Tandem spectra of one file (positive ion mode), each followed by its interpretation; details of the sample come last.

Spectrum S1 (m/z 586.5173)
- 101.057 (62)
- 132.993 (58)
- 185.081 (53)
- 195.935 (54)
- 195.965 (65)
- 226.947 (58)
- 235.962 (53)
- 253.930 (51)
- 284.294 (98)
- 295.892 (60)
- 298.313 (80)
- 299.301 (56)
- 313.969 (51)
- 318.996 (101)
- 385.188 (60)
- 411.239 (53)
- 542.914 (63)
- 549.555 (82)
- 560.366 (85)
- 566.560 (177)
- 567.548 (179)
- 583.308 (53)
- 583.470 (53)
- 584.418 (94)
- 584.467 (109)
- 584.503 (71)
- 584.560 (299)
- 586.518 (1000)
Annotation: Composition C36H69NNaO3+; not identified further. This ion alone may not settle the call. Elutes at 587 s.

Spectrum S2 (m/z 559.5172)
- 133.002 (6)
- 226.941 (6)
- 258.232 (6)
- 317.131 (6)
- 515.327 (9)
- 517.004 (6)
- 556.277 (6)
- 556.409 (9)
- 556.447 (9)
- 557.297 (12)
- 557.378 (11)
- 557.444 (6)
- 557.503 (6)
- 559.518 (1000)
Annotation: Ion formula probably C34H68N2NaO2+. This ion alone may not settle the call. Elutes at 620 s.

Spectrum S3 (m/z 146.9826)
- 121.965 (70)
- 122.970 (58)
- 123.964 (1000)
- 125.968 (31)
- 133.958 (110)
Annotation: Likely inorganic or metal-containing ion. Elutes at 592 s.

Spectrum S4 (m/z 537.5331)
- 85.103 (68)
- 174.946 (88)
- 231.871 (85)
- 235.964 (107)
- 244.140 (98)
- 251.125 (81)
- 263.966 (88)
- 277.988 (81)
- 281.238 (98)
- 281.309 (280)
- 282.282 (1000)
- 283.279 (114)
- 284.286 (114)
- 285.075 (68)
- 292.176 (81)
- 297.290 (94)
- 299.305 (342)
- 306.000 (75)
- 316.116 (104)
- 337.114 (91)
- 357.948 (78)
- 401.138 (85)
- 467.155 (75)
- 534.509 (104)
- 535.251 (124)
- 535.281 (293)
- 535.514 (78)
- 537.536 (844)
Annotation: Ion formula probably C34H69N2O2+. A better scan would help confirm this. Some main peaks are unassigned, so the spectrum may be mixed. Elutes at 619 s.

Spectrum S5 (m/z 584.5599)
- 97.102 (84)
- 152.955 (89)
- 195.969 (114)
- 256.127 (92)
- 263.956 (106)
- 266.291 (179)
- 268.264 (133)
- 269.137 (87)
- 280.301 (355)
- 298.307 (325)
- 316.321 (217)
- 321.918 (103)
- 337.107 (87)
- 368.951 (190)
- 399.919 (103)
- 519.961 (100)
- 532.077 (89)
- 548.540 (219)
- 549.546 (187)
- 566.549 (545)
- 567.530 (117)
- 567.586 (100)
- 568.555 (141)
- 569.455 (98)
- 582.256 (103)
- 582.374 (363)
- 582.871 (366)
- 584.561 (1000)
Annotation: Ion formula probably C36H74NO4+. Elutes at 586 s.

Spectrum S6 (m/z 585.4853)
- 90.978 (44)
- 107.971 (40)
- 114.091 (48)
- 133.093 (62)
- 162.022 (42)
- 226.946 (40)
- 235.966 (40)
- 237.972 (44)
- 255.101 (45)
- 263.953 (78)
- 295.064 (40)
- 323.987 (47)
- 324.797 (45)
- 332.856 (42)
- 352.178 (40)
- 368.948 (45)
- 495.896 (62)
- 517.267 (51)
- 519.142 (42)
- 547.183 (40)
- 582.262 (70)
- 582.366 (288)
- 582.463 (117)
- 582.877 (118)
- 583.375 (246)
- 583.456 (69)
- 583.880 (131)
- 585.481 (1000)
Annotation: Ion formula probably C36H66NaO4+. A better scan would help confirm this. Elutes at 605 s.

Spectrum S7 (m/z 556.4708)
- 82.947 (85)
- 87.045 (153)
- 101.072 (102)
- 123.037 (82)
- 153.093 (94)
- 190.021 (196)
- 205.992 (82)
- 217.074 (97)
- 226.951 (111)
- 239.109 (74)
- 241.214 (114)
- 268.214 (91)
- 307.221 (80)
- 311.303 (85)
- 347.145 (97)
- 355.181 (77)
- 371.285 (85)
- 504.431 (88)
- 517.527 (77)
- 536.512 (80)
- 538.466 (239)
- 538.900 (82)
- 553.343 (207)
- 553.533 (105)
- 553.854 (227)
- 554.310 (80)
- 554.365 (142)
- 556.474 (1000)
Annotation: Ion formula probably C36H62NO3+. A better scan would help confirm this. Elutes at 582 s.

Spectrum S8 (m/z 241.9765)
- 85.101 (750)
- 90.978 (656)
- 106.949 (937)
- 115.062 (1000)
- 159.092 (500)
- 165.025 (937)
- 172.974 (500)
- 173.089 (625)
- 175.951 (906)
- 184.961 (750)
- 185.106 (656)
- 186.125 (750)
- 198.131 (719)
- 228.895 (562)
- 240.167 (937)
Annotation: Ion formula probably C10H6KNO2P+. A better scan would help confirm this. Elutes at 609 s.

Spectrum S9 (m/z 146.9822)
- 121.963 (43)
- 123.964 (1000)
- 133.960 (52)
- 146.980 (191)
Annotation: Likely inorganic or metal-containing ion. Elutes at 615 s.

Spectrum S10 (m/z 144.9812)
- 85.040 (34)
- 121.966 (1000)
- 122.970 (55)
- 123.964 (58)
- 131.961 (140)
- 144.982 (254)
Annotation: Likely inorganic or metal-containing ion. Elutes at 607 s.

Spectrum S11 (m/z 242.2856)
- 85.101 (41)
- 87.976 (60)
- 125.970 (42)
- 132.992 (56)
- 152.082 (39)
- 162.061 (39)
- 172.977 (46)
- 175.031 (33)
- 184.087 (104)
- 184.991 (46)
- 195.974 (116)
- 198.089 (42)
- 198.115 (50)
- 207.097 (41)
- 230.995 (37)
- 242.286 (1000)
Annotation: Ion formula probably C16H36N+. A better scan would help confirm this. Elutes at 615 s.

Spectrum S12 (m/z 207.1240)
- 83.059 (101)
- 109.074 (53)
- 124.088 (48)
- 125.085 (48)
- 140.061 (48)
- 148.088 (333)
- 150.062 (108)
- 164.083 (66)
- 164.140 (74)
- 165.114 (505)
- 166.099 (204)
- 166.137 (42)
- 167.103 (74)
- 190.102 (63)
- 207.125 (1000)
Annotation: Composition C10H15N4O+; not identified further. A better scan would help confirm this. Elutes at 582 s.
Peak assignments: 83.059 C4H7N2+ loss of C6H8N2O; 148.088 C8H10N3+ loss of C2H5NO; 165.114 C8H13N4+ loss of C2H2O; 207.125 C10H15N4O+ (precursor)

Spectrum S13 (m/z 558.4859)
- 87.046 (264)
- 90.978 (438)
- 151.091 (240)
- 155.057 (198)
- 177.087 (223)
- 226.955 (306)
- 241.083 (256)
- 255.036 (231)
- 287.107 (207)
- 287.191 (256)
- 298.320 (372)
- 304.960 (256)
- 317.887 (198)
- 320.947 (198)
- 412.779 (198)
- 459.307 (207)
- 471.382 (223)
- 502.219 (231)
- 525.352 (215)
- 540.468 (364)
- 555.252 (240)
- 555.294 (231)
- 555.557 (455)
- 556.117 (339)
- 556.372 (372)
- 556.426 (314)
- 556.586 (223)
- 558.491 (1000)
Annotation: Ion formula probably C36H64NO3+. A better scan would help confirm this. Some main peaks are unassigned, so the spectrum may be mixed. Elutes at 614 s.

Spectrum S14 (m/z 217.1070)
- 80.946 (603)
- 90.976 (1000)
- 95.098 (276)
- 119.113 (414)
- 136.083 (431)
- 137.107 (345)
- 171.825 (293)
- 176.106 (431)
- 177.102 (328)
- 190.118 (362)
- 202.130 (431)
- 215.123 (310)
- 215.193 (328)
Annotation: Likely inorganic or metal-containing ion. A better scan would help confirm this. Elutes at 592 s.

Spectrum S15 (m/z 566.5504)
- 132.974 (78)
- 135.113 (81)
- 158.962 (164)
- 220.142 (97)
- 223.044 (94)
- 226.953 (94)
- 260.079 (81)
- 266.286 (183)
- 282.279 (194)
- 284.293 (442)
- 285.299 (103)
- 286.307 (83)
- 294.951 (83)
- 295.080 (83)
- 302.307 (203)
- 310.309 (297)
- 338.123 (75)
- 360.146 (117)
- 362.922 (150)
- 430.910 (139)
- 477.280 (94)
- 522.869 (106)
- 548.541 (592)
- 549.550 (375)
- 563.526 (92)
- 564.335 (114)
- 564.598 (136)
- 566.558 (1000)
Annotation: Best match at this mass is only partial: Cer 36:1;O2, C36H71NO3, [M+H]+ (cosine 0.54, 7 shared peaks). Candidate ion formulas, none certain: C36H72NO3+ 0.92. If right, neutral C36H71NO3, [M+H]+. Assuming C36H72NO3+: fragment formulas: 548.541 C36H70NO2+, 310.309 C20H40NO+, 302.307 C18H40NO2+, 284.293 C18H38NO+, 282.279 C18H36NO+, 266.286 C18H36N+. Precursor loses H2O to 548.541. Elutes at 608 s.

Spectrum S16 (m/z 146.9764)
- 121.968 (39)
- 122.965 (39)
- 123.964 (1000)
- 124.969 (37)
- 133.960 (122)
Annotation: Likely inorganic or metal-containing ion. Elutes at 601 s.

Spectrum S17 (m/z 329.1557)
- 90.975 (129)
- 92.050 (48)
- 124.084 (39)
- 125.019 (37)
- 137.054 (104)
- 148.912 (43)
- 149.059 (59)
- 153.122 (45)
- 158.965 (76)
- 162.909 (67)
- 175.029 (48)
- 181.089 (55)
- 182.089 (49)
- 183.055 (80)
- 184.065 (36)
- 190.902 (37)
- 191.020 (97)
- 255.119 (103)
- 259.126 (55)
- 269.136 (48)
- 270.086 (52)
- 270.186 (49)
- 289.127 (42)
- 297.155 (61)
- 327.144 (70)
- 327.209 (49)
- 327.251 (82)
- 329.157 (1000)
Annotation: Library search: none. No formula scored well. Precursor loses C2H4O2 to 269.136, C6H8O6 to 153.122. By mass alone: 92.050 C6H6N+. Elutes at 582 s.

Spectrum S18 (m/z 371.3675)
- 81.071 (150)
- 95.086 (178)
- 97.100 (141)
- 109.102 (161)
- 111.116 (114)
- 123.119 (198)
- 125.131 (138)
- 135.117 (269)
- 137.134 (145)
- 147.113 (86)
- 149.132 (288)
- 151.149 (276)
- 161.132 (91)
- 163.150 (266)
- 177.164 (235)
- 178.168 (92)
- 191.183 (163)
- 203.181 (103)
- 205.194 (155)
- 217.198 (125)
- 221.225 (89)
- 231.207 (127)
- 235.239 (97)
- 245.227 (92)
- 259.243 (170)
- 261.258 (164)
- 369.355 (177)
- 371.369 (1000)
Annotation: Ion formula probably C27H47+. Elutes at 583 s.
Peak assignments: 81.071 C6H9+; 95.086 C7H11+; 97.100 C7H13+; 109.102 C8H13+; 111.116 C8H15+; 135.117 C10H15+; 149.132 C11H17+; 151.149 C11H19+; 161.132 C12H17+; 177.164 C13H21+ loss of C14H26; 205.194 C15H25+ loss of C12H22; 221.225 C16H29+ loss of C11H18; 245.227 C18H29+ loss of C9H18; 259.243 C19H31+ loss of C8H16; 261.258 C19H33+ loss of C8H14; 371.369 C27H47+ (precursor)

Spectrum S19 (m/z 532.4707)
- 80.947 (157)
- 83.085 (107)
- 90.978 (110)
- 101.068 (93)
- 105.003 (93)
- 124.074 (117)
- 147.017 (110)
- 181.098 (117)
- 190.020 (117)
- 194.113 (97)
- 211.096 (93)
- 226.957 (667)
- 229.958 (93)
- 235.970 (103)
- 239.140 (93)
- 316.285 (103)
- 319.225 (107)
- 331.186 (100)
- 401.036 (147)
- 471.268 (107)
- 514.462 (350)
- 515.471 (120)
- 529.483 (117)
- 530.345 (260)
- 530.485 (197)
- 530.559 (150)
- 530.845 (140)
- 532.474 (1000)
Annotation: Ion formula probably C34H62NO3+. A better scan would help confirm this. Elutes at 611 s.

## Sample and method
Organism: Homo sapiens
MS platform: impact
Sample: clinical group: healthy; time: day 24; material: feces; method: C18 reverse phase, ESI positive, Maxis Impact HD; extract: ethanol-water (9:1)
Dataset: Malawi Legume Study
Keywords: Stool, metabolomics
MassIVE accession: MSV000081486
